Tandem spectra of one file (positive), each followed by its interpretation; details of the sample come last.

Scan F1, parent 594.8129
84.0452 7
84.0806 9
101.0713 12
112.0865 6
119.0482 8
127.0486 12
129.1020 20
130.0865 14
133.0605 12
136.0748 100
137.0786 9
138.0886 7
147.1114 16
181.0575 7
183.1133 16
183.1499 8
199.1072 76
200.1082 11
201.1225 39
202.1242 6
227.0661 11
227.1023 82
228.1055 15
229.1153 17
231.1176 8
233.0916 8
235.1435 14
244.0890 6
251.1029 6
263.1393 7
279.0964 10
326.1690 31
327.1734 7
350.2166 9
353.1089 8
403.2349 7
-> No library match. No formula scored well. Low-mass fragments fit 101.0713 C4H9N2O+, 84.0806 C5H10N+, 84.0452 C4H6NO+. RT = 5.2 min

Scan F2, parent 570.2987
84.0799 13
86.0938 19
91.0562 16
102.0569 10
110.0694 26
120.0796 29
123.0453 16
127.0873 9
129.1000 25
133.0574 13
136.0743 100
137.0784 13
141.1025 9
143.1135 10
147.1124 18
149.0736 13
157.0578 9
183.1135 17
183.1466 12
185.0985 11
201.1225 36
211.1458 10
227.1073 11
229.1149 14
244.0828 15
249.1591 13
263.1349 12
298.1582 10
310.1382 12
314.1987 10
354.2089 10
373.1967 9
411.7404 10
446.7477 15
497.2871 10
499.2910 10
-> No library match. No formula scored well. Low-mass fragments fit 147.1124 C6H15N2O2+, 127.0873 C6H11N2O+, 84.0799 C5H10N+. RT = 5.3 min

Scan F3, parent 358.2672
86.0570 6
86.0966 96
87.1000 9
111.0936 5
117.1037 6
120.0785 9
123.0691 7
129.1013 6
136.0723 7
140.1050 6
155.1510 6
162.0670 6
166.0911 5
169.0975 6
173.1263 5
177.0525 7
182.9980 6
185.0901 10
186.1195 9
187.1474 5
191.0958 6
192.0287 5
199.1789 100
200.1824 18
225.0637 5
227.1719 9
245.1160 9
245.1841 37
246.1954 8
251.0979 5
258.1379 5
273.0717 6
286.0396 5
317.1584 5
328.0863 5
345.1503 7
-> Best ion formula, uncertain: C18H36N3O4+. This scan alone may not settle the call. Estimated probability 0.69. RT = 5.3 min.
Structure candidates for C18H35N3O4 [M+H]+, most likely first: 0.12 Leu-leu-leu, CC(C)CC(N)C(=O)NC(CC(C)C)C(=O)NC(CC(C)C)C(=O)O; 0.09 Ile-Ile-Ile, CCC(C)C(N)C(=O)NC(C(=O)NC(C(=O)O)C(C)CC)C(C)CC; 0.04 Leu-Leu-Ile, CCC(C)C(NC(=O)C(CC(C)C)NC(=O)C(N)CC(C)C)C(=O)O; 0.03 Ile-Leu-Leu, CCC(C)C(N)C(=O)NC(CC(C)C)C(=O)NC(CC(C)C)C(=O)O; 0.03 Ile-Leu-Ile, CCC(C)C(N)C(=O)NC(CC(C)C)C(=O)NC(C(=O)O)C(C)CC; 0.69 not listed
Peaks: 246.1954: C15H24N3+ (loss of C3H12O4); 245.1841: C12H25N2O3+ (loss of C6H11NO); 187.1474: C14H19+ (loss of C4H17N3O4); 169.0975: C8H13N2O2+ (loss of C10H23NO2); 162.0670: C8H8N3O+ (loss of C10H28O3); 136.0723: C3H10N3O3+; 86.0966: C5H12N+

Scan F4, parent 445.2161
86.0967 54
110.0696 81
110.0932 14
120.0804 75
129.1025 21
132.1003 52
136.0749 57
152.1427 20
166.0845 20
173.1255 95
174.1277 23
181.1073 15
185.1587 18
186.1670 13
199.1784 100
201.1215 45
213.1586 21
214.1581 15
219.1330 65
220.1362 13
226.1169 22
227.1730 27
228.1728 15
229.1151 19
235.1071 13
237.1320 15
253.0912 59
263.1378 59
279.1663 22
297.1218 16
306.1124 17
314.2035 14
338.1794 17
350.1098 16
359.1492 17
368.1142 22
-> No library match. No formula scored well. Low-mass fragments fit 152.1427 C10H18N+, 86.0967 C5H12N+. Possible markers: 86.0967 (leucine or isoleucine immonium). RT = 5.3 min

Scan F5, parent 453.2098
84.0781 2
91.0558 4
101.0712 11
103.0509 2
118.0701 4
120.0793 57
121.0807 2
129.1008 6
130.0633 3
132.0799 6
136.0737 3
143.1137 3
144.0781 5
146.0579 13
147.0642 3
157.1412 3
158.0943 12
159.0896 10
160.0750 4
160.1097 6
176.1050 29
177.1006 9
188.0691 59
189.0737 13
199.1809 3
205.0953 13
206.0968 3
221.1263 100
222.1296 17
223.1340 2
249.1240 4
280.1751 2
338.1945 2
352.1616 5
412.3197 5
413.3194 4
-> [M+H]+ of C24H28N4O5; probably CC(O)C(N)C(=O)NC(Cc1ccccc1)C(=O)NC(Cc1c[nH]c2ccccc12)C(=O)O or a near isomer. Estimated probability 0.73. RT = 5.3 min.
Structure candidates for C24H28N4O5 [M+H]+, most likely first: 0.73 CC(O)C(N)C(=O)NC(Cc1ccccc1)C(=O)NC(Cc1c[nH]c2ccccc12)C(=O)O; 0.27 not listed
Peaks: 249.1240: C13H17N2O3+; 160.0750: C10H10NO+; 132.0799: C9H10N+; 101.0712: C4H9N2O+

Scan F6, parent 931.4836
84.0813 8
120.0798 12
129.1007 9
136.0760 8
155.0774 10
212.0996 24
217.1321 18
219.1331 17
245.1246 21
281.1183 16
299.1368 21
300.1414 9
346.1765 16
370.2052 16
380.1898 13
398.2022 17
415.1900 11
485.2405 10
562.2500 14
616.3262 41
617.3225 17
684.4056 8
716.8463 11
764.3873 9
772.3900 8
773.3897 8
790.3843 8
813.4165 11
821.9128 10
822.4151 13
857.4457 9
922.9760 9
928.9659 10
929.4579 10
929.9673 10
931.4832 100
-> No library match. No formula scored well. Low-mass fragments fit 136.0760 C8H10NO+, 84.0813 C5H10N+. Possible markers: 136.0760 (tyrosine immonium), 84.0813 (lysine or pipecolate immonium). RT = 5.3 min

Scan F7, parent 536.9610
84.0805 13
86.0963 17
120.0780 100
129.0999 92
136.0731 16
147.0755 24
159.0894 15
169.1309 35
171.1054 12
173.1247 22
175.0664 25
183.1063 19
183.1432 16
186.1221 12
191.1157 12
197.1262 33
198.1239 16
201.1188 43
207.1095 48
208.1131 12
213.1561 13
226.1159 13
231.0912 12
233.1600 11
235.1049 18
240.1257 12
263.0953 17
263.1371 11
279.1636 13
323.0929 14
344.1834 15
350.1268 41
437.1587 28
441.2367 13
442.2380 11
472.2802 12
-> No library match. No formula scored well. Low-mass fragments fit 147.0755 C5H11N2O3+, 86.0963 C5H12N+, 84.0805 C5H10N+. Possible markers: 86.0963 (leucine or isoleucine immonium). RT = 5.3 min

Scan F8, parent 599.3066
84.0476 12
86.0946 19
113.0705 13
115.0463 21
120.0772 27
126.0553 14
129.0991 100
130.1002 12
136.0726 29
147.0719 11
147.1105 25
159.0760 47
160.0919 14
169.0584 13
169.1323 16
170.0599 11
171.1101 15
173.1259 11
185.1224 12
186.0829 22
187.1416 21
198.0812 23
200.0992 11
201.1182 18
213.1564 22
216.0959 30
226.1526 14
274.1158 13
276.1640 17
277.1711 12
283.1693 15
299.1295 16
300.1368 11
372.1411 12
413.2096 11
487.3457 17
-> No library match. No formula scored well. Low-mass fragments fit 159.0760 C6H11N2O3+, 126.0553 C6H8NO2+, 113.0705 C5H9N2O+. RT = 5.3 min

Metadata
Organism: Solanum tuberosum
Acquired on: maXis Impact
Material: potato tuber
Strain: Russet Burbank
Treatment: Baked
Method: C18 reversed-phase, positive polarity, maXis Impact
Flesh color: White
Title: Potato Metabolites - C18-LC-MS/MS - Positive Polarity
Tags: Potato metabolites
Repository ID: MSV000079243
